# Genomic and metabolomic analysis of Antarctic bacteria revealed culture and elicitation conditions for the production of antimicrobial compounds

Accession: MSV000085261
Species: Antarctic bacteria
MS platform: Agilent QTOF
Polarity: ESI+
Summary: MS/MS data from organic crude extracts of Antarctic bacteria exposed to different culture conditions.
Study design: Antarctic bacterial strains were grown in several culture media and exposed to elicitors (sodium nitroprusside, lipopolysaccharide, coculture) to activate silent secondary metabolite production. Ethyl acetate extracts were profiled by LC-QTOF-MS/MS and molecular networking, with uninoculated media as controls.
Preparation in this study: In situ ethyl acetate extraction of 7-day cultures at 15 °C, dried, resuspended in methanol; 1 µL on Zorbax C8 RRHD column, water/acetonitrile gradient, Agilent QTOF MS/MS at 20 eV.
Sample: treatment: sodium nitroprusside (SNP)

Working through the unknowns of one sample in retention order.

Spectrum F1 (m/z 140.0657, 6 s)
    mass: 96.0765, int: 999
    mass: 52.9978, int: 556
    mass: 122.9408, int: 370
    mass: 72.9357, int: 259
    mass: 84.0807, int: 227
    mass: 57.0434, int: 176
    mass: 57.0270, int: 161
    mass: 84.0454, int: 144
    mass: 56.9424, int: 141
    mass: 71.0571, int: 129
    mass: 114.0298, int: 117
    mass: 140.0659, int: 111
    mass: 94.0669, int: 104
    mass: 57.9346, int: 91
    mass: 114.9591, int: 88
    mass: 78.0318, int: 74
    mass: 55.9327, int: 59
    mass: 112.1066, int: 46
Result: Mass differences fit CO2 to 96.0765.

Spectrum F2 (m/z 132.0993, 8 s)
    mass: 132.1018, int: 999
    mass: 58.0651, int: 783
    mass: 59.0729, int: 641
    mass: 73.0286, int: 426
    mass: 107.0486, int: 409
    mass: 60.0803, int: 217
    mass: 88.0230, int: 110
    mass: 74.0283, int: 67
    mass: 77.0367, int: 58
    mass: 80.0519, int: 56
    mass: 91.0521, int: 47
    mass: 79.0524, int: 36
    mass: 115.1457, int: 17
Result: By mass alone: 60.0803 C3H10N+, 58.0651 C3H8N+.

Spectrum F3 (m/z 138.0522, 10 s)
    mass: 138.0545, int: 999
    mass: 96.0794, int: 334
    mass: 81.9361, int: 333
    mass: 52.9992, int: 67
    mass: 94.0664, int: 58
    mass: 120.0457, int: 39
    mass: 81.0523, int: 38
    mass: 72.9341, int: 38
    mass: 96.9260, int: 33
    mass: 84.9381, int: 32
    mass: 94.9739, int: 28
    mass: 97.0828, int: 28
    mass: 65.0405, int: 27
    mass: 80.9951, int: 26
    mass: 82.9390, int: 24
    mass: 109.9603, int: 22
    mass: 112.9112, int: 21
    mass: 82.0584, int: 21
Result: Best ion formula, uncertain: C7H8NO2+.

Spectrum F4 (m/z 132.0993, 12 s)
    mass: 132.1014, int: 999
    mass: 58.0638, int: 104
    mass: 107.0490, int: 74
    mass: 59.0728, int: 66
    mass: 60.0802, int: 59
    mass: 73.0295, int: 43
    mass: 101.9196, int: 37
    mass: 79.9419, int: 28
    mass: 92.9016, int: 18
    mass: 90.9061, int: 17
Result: By mass alone: 60.0802 C3H10N+, 58.0638 C3H8N+.

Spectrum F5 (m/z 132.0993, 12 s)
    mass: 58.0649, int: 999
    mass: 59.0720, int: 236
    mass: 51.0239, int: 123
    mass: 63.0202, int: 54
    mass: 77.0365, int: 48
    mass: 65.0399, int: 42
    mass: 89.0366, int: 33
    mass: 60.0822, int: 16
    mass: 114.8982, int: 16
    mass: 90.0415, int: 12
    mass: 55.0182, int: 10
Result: By mass alone: 58.0649 C3H8N+.

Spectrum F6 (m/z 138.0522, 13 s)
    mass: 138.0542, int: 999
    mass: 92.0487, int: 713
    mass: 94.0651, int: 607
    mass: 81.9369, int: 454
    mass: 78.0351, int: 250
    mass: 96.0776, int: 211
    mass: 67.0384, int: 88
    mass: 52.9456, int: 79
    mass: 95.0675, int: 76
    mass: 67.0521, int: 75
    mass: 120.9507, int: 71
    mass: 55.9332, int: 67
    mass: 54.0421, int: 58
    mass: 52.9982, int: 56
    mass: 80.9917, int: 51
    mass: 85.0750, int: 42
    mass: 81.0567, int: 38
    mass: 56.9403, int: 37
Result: No confident match or formula.

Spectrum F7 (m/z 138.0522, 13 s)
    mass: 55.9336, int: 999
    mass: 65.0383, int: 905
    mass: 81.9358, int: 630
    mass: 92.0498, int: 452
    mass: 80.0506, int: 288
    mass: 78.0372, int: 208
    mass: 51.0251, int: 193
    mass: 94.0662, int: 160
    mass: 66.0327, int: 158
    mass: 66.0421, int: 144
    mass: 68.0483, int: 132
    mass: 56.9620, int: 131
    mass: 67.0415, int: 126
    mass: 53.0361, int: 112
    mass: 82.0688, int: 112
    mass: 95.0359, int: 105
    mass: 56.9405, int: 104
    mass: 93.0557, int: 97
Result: Best ion formula, uncertain: C5H9NNaO2+. A better scan would help confirm this. Much of the strong signal is not assigned to this ion.

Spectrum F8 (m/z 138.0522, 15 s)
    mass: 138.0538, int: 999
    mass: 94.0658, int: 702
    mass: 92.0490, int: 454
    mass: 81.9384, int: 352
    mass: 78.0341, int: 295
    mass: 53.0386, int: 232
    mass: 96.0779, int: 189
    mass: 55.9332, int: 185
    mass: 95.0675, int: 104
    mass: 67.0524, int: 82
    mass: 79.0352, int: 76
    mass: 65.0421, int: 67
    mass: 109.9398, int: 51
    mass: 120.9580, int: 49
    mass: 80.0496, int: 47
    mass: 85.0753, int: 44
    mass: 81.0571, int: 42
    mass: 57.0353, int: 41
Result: By mass alone: 53.0386 C4H5+.

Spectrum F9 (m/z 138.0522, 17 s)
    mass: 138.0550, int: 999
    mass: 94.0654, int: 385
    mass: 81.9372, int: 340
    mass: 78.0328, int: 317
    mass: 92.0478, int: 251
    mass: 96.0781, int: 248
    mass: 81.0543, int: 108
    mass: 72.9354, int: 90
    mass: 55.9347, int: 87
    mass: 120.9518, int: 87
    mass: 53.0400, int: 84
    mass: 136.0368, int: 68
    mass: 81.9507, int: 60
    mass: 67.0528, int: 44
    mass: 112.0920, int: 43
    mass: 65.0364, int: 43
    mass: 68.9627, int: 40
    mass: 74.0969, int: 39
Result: Mass differences fit CH2O2 to 92.0478. By mass alone: 53.0400 C4H5+.

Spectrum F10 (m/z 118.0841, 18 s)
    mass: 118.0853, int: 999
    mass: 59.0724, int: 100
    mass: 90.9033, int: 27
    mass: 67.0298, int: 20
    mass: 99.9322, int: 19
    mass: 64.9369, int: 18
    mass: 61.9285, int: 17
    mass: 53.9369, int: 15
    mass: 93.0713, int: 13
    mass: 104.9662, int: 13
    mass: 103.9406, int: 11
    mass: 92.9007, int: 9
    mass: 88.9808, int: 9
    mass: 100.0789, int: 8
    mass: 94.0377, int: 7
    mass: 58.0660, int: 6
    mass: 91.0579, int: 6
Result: Unknown.

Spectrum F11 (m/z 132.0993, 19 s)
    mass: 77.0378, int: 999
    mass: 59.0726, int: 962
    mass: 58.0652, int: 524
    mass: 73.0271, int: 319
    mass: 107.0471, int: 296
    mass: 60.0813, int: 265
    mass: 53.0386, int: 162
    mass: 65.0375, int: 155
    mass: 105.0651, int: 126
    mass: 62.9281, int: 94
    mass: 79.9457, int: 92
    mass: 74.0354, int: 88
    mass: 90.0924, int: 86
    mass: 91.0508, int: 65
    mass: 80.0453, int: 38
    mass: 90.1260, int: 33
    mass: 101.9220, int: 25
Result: Mass differences fit C3H9N to 73.0271. By mass alone: 73.0271 C3H5O2+, 60.0813 C3H10N+, 58.0652 C3H8N+.

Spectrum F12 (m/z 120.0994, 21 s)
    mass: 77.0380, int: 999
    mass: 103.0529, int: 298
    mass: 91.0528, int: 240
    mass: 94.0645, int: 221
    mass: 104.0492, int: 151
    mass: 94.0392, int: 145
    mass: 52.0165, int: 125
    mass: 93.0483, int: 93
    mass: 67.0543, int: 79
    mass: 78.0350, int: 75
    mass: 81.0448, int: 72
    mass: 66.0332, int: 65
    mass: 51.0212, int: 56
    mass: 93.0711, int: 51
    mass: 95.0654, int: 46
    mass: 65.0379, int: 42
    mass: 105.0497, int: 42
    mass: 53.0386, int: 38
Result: Unassigned.

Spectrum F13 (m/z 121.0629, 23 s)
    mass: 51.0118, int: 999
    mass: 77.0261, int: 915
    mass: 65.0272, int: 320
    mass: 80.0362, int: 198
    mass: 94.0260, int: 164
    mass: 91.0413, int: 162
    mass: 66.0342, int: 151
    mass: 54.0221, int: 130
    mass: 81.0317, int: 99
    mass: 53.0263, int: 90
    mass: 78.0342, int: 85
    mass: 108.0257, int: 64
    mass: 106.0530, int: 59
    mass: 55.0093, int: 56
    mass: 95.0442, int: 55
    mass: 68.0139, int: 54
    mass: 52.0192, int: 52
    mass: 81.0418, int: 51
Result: By mass alone: 78.0342 C5H4N+, 66.0342 C4H4N+, 52.0192 C3H2N+.

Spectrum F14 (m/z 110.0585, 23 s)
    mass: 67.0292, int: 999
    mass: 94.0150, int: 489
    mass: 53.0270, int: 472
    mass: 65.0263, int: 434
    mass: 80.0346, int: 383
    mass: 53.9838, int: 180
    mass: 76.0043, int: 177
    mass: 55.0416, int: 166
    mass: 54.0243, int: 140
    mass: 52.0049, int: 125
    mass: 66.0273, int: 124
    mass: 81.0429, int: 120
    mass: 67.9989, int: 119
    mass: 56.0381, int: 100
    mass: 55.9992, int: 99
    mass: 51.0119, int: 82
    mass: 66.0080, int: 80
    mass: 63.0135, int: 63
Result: Composition C6H8NO+; not identified further. A better scan would help confirm this. Much of the strong signal is not assigned to this ion.

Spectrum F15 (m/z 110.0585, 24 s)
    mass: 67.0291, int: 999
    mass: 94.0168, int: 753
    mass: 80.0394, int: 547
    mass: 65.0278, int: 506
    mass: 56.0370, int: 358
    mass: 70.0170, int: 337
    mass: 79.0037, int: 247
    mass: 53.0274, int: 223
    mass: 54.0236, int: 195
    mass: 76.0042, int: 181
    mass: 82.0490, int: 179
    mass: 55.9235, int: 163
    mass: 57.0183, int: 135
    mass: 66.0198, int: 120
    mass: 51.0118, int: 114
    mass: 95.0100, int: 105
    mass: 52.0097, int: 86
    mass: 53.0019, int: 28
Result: Composition C6H8NO+; not identified further. A better scan would help confirm this. Much of the strong signal is not assigned to this ion.

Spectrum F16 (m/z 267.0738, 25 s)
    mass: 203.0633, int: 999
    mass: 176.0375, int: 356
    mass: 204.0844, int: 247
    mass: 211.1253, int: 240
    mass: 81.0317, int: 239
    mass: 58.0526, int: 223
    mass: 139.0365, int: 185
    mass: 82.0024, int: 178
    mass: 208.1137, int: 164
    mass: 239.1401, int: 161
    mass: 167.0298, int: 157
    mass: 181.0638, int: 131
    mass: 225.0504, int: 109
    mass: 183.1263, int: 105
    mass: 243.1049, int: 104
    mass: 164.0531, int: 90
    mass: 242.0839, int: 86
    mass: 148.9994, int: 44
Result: Best ion formula, uncertain: C10H16N2NaO3S+. A better scan would help confirm this.

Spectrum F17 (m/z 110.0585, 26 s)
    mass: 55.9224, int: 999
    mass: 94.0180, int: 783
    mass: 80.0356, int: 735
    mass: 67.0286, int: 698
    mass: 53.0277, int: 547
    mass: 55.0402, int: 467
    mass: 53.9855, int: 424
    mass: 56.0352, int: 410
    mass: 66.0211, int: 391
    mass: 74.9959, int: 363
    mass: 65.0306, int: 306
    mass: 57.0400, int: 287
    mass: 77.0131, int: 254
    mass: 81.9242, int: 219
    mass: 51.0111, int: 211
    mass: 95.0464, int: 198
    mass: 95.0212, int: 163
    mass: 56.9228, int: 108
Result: Composition C6H8NO+; not identified further. A better scan would help confirm this. Much of the strong signal is not assigned to this ion.

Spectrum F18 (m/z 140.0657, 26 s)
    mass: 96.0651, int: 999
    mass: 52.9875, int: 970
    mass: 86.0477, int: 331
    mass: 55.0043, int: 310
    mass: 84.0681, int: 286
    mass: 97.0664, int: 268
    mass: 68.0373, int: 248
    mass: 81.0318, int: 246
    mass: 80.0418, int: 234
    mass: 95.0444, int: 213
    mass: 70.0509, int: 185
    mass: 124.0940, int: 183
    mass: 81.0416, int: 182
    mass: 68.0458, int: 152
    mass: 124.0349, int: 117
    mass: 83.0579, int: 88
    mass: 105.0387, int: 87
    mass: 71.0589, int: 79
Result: Mass differences fit CH3NO to 95.0444. By mass alone: 71.0589 C3H7N2+.

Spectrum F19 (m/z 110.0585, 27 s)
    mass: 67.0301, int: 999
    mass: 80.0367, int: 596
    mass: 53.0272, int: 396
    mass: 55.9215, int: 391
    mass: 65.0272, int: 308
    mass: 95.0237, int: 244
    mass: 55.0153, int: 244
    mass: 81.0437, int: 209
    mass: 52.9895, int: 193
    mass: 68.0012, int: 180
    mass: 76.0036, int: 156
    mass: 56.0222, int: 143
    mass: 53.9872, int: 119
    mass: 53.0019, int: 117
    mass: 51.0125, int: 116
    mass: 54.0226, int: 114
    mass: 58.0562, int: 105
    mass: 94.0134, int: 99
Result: Composition C6H8NO+; not identified further. A better scan would help confirm this. Much of the strong signal is not assigned to this ion.

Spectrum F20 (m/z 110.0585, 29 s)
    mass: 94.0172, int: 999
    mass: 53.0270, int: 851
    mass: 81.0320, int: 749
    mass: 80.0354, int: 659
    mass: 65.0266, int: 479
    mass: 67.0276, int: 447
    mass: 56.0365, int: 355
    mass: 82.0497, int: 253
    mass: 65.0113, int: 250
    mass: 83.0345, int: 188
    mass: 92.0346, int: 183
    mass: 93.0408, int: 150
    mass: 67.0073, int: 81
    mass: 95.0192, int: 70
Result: Composition C6H8NO+; not identified further. A better scan would help confirm this. Much of the strong signal is not assigned to this ion.

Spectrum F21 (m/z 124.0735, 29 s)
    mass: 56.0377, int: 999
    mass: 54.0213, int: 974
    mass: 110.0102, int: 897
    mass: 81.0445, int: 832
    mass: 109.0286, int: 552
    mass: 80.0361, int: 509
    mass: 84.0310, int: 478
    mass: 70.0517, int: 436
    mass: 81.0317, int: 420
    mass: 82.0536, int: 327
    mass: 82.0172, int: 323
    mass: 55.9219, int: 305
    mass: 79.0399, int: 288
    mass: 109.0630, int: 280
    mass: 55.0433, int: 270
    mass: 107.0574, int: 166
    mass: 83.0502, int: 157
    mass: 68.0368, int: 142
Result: No confident match or formula.

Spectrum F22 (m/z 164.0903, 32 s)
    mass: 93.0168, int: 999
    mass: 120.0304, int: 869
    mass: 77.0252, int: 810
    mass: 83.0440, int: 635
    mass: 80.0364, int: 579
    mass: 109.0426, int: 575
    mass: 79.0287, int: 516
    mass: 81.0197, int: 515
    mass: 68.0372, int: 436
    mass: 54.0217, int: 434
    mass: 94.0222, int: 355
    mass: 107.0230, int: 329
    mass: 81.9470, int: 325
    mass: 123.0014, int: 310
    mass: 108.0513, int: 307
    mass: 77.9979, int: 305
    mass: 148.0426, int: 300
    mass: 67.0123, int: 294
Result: No annotation.

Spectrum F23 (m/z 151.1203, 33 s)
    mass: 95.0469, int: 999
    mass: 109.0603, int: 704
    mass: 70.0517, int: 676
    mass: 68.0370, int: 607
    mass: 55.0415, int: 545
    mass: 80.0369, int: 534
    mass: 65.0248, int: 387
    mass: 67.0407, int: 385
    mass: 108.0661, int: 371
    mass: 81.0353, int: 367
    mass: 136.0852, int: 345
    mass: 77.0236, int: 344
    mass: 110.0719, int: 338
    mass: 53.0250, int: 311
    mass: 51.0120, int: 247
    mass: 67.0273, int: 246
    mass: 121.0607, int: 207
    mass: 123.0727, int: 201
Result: By mass alone: 67.0273 C3H3N2+.

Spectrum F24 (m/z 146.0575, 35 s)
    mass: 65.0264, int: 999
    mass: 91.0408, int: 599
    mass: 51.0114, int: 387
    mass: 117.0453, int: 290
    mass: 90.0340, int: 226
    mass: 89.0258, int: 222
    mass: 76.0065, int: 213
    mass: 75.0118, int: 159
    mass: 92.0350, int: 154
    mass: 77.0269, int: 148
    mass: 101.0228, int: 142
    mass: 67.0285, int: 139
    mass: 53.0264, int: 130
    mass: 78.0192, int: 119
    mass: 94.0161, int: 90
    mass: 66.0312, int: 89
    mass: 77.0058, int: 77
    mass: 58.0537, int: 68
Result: Best ion formula, uncertain: C7H9NNaO+. This ion alone may not settle the call.
Peaks:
90.0340 C6H4N+ (CH5NaO lost)

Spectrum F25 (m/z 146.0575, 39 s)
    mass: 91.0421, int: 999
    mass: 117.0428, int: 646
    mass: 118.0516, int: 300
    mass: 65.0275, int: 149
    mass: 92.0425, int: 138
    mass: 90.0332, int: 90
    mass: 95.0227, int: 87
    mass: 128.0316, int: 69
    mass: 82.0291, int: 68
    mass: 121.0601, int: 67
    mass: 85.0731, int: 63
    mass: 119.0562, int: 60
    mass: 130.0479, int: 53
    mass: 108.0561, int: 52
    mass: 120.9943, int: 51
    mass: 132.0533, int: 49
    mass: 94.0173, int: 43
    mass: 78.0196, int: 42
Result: Composition C7H9NNaO+; not identified further. This ion alone may not settle the call.
